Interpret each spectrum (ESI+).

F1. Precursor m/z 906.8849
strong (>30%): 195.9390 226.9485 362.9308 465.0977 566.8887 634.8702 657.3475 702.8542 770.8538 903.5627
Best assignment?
Ion formula probably C58H116NO5+. Much of the strong signal is not assigned to this ion. Eluted at 10.7 min.

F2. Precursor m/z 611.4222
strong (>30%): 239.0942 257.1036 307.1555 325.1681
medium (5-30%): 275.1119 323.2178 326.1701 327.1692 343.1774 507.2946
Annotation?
Ion formula probably C33H56N4NaO5+. Another ion of the same compound would help confirm this. (p = 0.66). Eluted at 4.7 min.

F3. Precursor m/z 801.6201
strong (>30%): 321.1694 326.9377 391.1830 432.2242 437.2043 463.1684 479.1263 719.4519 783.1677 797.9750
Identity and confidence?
Ion formula probably C45H87NO8P+. The selected precursor is its M+1 isotope peak. Eluted at 5.9 min.

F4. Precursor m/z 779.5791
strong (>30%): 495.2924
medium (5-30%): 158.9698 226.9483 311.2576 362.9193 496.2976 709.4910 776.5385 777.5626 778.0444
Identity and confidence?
Ion formula probably C42H84O10P+. This scan alone may not settle the call. Eluted at 11.5 min.

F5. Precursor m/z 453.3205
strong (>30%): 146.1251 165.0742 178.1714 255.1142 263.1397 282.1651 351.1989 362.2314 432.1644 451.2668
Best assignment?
Ion formula probably C26H45O6+. Another ion of the same compound would help confirm this. Eluted at 6.2 min.

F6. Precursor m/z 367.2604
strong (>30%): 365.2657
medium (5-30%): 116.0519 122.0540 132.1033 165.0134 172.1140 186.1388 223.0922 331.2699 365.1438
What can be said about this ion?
Ion formula probably C23H36NaO2+. Another ion of the same compound would help confirm this. Eluted at 7.8 min.

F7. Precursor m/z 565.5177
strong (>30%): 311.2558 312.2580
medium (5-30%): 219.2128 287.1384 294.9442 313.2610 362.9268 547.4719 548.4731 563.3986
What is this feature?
Fragments: 311.2558 C19H35O3+, 219.2128 C16H27+. Ion formula probably C36H69O4+. (p = 0.58). Eluted at 11.8 min.

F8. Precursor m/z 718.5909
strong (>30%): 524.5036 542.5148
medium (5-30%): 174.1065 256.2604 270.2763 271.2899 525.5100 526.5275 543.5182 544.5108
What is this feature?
Ion formula probably C44H82KNNaO2+. Another ion of the same compound would help confirm this. (p = 0.84). Eluted at 10.3 min.

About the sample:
Organism or sample type: Cyanobacteria
Instrument: maXis
Preparation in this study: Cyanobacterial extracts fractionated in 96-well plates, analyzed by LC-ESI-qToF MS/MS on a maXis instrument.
Method: LC-ESI-qToF MS/MS, maXis
Project: Cyanobacteria
Accession: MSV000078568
